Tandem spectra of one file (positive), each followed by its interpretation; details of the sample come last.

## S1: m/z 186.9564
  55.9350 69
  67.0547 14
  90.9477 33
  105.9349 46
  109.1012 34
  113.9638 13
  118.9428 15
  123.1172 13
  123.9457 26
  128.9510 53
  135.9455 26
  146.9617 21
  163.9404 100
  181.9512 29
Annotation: Reads as inorganic or metal-containing ion. Observed at 7.6 min.

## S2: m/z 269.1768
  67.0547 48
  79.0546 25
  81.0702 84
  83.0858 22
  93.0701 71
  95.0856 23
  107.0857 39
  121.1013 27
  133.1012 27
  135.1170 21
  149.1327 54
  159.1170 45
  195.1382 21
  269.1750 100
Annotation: Small ions: 149.1327 C11H17+, 107.0857 C8H11+, 95.0856 C7H11+, 93.0701 C7H9+, 83.0858 C6H11+, 81.0702 C6H9+, 79.0546 C6H7+, 67.0547 C5H7+. Candidate ion formulas, none certain: C16H21N4+, score 0.09. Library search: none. Observed at 7.6 min.

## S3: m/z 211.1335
  81.0338 34 C5H5O+
  81.0702 16 C6H9+
  83.0859 20 C6H11+
  95.0492 12 C6H7O+
  95.0857 15 C7H11+
  98.9844 13
  119.0857 14 C9H11+ loss of C3H8O3
  128.9509 100
  133.1012 17
  146.9617 30
  147.1170 13 C11H15+ loss of CH2O2 + H2O
  175.1122 14 C12H15O+ loss of 2 H2O
  193.1226 28 C12H17O2+ loss of H2O
  211.1311 16 precursor
Annotation: C12H19O3+; most likely C12H18O3 as [M+H]+. No structure assigned. Observed at 7.6 min.
Chance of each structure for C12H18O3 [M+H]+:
- 2-furan-octanoic acid, O=C(O)CCCCCCCc1ccco1: 0.29
- something else: 0.71

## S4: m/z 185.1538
  55.0548 24 C4H7+
  57.0705 22 C4H9+
  69.0703 61 C5H9+
  81.0702 25 C6H9+
  83.0858 66 C6H11+
  84.0447 33
  93.0701 39 C7H9+ loss of C4H12O2
  97.0650 23 C6H9O+ loss of C5H12O
  107.0857 38 C8H11+ loss of C3H10O2
  111.0806 20 C7H11O+ loss of C4H10O
  121.1014 26
  144.0658 36
  149.1328 100 C11H17+ loss of 2 H2O
  167.1435 29 C11H19O+ loss of H2O
Annotation: [M+H]+ of C11H20O2; probably delta-Undecalactone, CCCCCCC1CCCC(=O)O1 or a near isomer. Observed at 7.6 min.
Chance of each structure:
- delta-Undecalactone, CCCCCCC1CCCC(=O)O1 as [M+H]+: 0.31
- 11-hydroxyundecanoic acid, O=C(O)CCCCCCCCCCO as [M+H-H2O]+: 0.06
- CCCCCCC1(C)CCC(=O)O1 as [M+H]+: 0.04
- something else: 0.59

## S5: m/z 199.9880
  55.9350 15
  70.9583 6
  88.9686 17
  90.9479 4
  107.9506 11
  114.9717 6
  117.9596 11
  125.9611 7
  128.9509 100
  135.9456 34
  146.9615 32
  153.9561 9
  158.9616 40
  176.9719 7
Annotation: Reads as inorganic or metal-containing ion. Observed at 7.6 min.

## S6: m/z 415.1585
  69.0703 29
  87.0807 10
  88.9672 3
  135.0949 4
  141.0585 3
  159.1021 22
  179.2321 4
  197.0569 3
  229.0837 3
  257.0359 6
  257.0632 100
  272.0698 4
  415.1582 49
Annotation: Small ions: 159.1021 C8H15O3+, 87.0807 C5H11O+, 69.0703 C5H9+. No confident formula. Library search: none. Observed at 7.6 min.

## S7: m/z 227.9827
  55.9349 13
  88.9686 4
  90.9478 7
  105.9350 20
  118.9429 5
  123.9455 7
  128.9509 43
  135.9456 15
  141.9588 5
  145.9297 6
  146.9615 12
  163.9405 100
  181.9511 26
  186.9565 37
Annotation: Reads as inorganic or metal-containing ion. Observed at 7.7 min.

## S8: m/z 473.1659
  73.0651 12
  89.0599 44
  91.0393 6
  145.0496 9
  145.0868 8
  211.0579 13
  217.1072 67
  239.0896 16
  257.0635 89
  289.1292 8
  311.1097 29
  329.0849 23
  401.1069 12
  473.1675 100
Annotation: Small ions: 145.0868 C7H13O3+, 91.0393 C3H7O3+, 89.0599 C4H9O2+, 73.0651 C4H9O+. Often a marker: 89.0599 (polyethylene glycol unit); isomers are possible. No confident formula. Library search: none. Observed at 7.8 min.

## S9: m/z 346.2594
  67.0547 27 C5H7+
  81.0702 50 C6H9+
  93.0700 42 C7H9+
  95.0856 34 C7H11+
  105.0700 24 C8H9+
  107.0856 40 C8H11+
  119.0857 36 C9H11+
  121.1013 54
  131.0857 29 C10H11+
  133.1014 38
  147.1171 27 C11H15+
  195.1382 48
  235.1696 95 C15H23O2+
  275.2009 100 C18H27O2+ loss of H9NO3
Annotation: A weak lead: FA 18:2;O3, C18H32O5, [M+NH4]+. Observed at 7.9 min.

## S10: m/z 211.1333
  57.0705 37 C4H9+
  81.0338 69 C5H5O+
  81.0702 47 C6H9+
  83.0858 39 C6H11+
  85.0650 30 C5H9O+
  95.0493 35 C6H7O+
  123.1170 58 C9H15+ loss of C3H4O3
  125.0598 28 C7H9O2+ loss of C5H10O
  128.9509 36
  137.0599 95 C8H9O2+ loss of C4H10O
  141.0547 100 C7H9O3+ loss of C5H10
  183.1382 32 C11H19O2+ loss of CO
  193.1226 53 C12H17O2+ loss of H2O
  211.1327 40 precursor
Annotation: The ion is C12H19O3+. A better scan would help confirm this. Observed at 7.9 min.

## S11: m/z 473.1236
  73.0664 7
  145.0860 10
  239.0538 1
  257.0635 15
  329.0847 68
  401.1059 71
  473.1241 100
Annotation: Small ions: 145.0860 C7H13O3+. Candidate ion formulas, none certain: C22H26NaO8S+, score 0.34. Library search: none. Observed at 7.9 min.

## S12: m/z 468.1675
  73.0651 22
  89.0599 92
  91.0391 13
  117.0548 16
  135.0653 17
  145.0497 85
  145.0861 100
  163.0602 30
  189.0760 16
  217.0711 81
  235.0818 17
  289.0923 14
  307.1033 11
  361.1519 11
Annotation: Small ions: 145.0861 C7H13O3+, 145.0497 C6H9O4+, 117.0548 C5H9O3+, 91.0391 C3H7O3+, 89.0599 C4H9O2+, 73.0651 C4H9O+. Often a marker: 89.0599 (polyethylene glycol unit); isomers are possible. No confident formula. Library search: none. Observed at 7.9 min.

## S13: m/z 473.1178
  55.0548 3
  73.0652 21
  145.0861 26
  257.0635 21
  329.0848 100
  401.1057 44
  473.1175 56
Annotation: Small ions: 145.0861 C7H13O3+, 73.0652 C4H9O+. No confident formula. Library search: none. Observed at 8.0 min.

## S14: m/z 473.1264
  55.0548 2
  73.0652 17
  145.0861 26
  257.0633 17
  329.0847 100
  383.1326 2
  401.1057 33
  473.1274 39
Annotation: Candidate ion formulas, none certain: C18H26NaO13+, score 0.79; C16H29N2O10S2+, score 0.13. If right, neutral C18H26O13, [M+Na]+. Under C18H26NaO13+: fragments: 401.1057 C15H22NaO11+, 329.0847 C12H18NaO9+, 257.0633 C9H14NaO7+, 145.0861 C7H13O3+, 73.0652 C4H9O+. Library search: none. Observed at 8.0 min.

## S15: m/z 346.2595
  67.0547 24 C5H7+
  81.0702 40 C6H9+
  93.0700 36 C7H9+
  95.0857 29 C7H11+
  107.0857 34 C8H11+
  119.0857 26 C9H11+
  121.1013 40
  133.1014 36
  135.1170 23
  147.1171 23 C11H15+
  195.1383 68
  213.1487 35 C12H21O3+
  235.1696 73 C15H23O2+
  275.2011 100 C18H27O2+ loss of H9NO3
Annotation: A weak lead: FA 18:2;O3, C18H32O5, [M+NH4]+. Observed at 8.0 min.

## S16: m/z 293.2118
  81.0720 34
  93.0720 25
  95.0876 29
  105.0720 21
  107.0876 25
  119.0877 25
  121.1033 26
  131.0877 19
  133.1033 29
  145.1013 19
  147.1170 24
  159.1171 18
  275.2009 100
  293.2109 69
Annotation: The ion is C18H29O3+. Some main peaks are unassigned, so the spectrum may be mixed. Observed at 8.0 min.

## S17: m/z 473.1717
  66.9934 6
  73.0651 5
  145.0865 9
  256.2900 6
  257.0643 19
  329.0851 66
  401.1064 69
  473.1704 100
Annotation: Small ions: 145.0865 C7H13O3+, 73.0651 C4H9O+. Candidate ion formulas, none certain: C22H30N2NaO6S+, score 0.14. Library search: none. Observed at 8.1 min.

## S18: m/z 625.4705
  67.0546 39 C5H7+
  81.0702 34 C6H9+
  95.0858 23 C7H11+
  107.0856 22 C8H11+
  109.1012 41 C8H13+
  125.0962 24 C8H13O+
  135.1171 23
  149.1328 28 C11H17+
  151.1121 30 C10H15O+
  155.1069 51 C9H15O2+
  173.1174 62 C9H17O3+
  195.1379 35 C12H19O2+
  277.2163 100 C18H29O2+
  295.2265 63 C18H31O3+
Annotation: The ion is C36H65O8+. A better scan would help confirm this. Observed at 8.2 min.

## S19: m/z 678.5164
  67.0547 9 C5H7+
  81.0701 15 C6H9+
  97.1013 9 C7H13+
  109.1015 28 C8H13+
  125.0961 12 C8H13O+
  133.1017 8
  149.1328 10 C11H17+
  155.1068 69 C9H15O2+
  173.1175 100 C9H17O3+
  189.1121 15 C9H17O4+
  195.1380 33 C12H19O2+
  213.1487 19 C12H21O3+
  277.2162 38 C18H29O2+
  295.2267 36 C18H31O3+
Annotation: Ion formula probably C36H72NO10+. Observed at 8.2 min.

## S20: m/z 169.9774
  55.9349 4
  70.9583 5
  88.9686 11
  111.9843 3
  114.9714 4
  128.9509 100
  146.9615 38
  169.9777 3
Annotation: Reads as inorganic or metal-containing ion. Observed at 8.3 min.

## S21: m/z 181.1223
  55.0549 19 C4H7+
  95.0856 18 C7H11+ loss of C4H6O2
  107.0856 28 C8H11+ loss of C3H6O2
  111.0442 100 C6H7O2+ loss of C5H10
  116.9720 78
  121.1012 18
  125.0598 33 C7H9O2+ loss of C4H8
  135.0806 22 C9H11O+ loss of C2H6O
  135.1168 30
  139.9880 32
  145.1013 23 C11H13+ loss of 2 H2O
  163.1121 23 C11H15O+ loss of H2O
  163.1485 21
  181.1224 26 precursor
Annotation: C11H17O2+; most likely C11H16O2 as [M+H]+. No structure assigned. Observed at 8.5 min.

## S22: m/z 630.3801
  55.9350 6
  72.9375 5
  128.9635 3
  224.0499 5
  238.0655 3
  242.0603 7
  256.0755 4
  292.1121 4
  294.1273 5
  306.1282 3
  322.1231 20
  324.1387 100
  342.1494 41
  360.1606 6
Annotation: Candidate ion formulas, none certain: C39H52NO6+, score 0.52. Under C39H52NO6+: fragment formulas: 360.1606 C23H22NO3+, 342.1494 C23H20NO2+, 324.1387 C23H18NO+, 322.1231 C23H16NO+, 294.1273 C22H16N+. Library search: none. Observed at 8.5 min.

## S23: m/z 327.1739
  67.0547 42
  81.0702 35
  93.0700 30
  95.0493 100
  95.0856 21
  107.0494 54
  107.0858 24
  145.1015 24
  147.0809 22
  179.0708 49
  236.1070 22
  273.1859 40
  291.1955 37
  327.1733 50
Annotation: Small ions: 145.1015 C11H13+, 107.0858 C8H11+, 107.0494 C7H7O+, 95.0856 C7H11+, 95.0493 C6H7O+, 93.0700 C7H9+, 81.0702 C6H9+, 67.0547 C5H7+. Candidate ion formulas, none certain: C16H27N2O3S+, score 0.39. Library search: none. Observed at 8.5 min.

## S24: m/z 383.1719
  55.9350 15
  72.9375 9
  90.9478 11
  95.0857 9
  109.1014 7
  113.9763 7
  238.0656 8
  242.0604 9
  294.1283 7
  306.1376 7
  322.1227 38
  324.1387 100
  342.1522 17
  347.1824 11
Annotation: Reads as iron adduct ion (FeC16H34NO4Na+). Observed at 8.5 min.

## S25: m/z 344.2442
  67.0547 81 C5H7+
  81.0338 92 C5H5O+
  81.0702 39 C6H9+
  83.0858 36 C6H11+
  91.0543 38 C7H7+
  93.0700 32 C7H9+
  95.0492 31 C6H7O+
  95.0856 51 C7H11+
  109.1014 100 C8H13+
  119.0857 45 C9H11+
  136.1126 28
  155.1065 34 C9H15O2+
  173.1172 33 C9H17O3+
  193.1221 33
Annotation: Ion formula probably C18H34NO5+. A better scan would help confirm this. Observed at 8.5 min.

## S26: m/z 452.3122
  79.0545 16 C6H7+
  81.0701 16 C6H9+
  93.0699 33 C7H9+
  95.0856 16 C7H11+
  107.0856 30 C8H11+
  113.0710 11 C5H9N2O+
  115.0868 9 C5H11N2O+
  119.0856 11 C9H11+
  121.1014 26
  135.1169 28
  149.1325 15 C11H17+
  159.0766 100 C6H11N2O3+
  176.1031 70 C6H14N3O3+
  277.2168 59 C18H29O2+
Annotation: C24H42N3O5+; most likely C24H41N3O5 as [M+H]+. No structure assigned. Observed at 8.6 min.

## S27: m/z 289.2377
  67.0547 31 C5H7+
  69.0703 79 C5H9+
  81.0702 67 C6H9+
  83.0858 70 C6H11+
  95.0857 70 C7H11+
  97.1014 84 C7H13+
  109.1014 40 C8H13+
  111.1170 43 C8H15+
  121.1014 68
  135.1170 67
  147.1172 37 C11H15+
  217.1955 100 C16H25+ loss of H8O4
  235.2061 81 C16H27O+ loss of 3 H2O
  253.2165 81 C16H29O2+ loss of 2 H2O
Annotation: C16H33O4+; most likely C16H32O4 as [M+H]+. No structure assigned. Class: Fatty Acyls. Observed at 8.6 min.
Chance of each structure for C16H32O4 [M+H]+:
- 10,16-dihydroxyhexadecanoic acid, O=C(O)CCCCCCCCC(O)CCCCCCO: 0.13
- 9,16-dihydroxy-palmitic acid, O=C(O)CCCCCCCC(O)CCCCCCCO: 0.05
- 11,16-dihydroxyhexadecanoic acid, O=C(O)CCCCCCCCCC(O)CCCCCO: 0.03
- something else: 0.79

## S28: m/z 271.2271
  55.0549 40 C4H7+
  67.0547 41 C5H7+
  69.0704 100 C5H9+
  81.0702 79 C6H9+
  83.0858 79 C6H11+
  95.0857 88 C7H11+
  97.1014 92 C7H13+
  109.1014 48 C8H13+
  121.1013 69
  133.1014 46
  135.1170 69
  217.1955 67 C16H25+ loss of 3 H2O
  235.2061 55 C16H27O+ loss of 2 H2O
  253.1804 41
Annotation: The ion is C16H31O3+. Class: Fatty Acyls. Observed at 8.6 min.

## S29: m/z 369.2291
  81.0702 9 C6H9+
  95.0855 7 C7H11+
  111.0441 18 C6H7O2+
  137.0598 100 C8H9O2+
  147.1169 10 C11H15+
  161.0965 8 C11H13O+
  175.1119 8 C12H15O+
  203.1797 12 C15H23+
  231.1745 15 C16H23O+
  249.1851 17 C16H25O2+
  277.1801 82 C17H25O3+ loss of C3H8O3
  295.1907 19 C17H27O4+ loss of C3H6O2
  351.2164 14 C20H31O5+ loss of H2O
  369.2292 8 precursor
Annotation: C20H33O6+; most likely C20H32O6 as [M+H]+. No structure assigned. Observed at 8.7 min.

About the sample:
MS platform: Q Exactive
Study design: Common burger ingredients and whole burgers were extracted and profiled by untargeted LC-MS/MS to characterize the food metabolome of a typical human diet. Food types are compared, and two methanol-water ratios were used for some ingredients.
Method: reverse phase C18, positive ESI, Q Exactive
Extract: methanol-water 1:1
Material: Pickles
Title: Burger ingredients common human diet
MassIVE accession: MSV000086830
